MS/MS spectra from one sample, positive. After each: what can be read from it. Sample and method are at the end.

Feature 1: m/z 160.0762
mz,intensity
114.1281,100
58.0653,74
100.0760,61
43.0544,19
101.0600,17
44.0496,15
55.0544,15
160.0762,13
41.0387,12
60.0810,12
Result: The ion is C10H10NO+. CE 50.

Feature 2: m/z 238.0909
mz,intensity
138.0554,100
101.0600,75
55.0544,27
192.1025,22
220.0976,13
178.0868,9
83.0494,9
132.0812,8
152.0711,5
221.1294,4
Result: Ion formula probably C11H13N2O4+. The selected precursor is its M+1 isotope peak. CE 30.

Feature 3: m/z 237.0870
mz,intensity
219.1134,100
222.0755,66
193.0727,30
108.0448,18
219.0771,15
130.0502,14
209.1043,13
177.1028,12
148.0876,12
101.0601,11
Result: Ion formula probably C11H13N2O4+. This scan alone may not settle the call. CE 30.

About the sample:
Instrument: Thermo Orbitrap Exploris 480
Study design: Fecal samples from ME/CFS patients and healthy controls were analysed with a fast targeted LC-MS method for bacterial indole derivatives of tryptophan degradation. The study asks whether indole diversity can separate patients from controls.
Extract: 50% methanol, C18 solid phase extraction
Material: feces
Clinical group: ME/CFS patient
Run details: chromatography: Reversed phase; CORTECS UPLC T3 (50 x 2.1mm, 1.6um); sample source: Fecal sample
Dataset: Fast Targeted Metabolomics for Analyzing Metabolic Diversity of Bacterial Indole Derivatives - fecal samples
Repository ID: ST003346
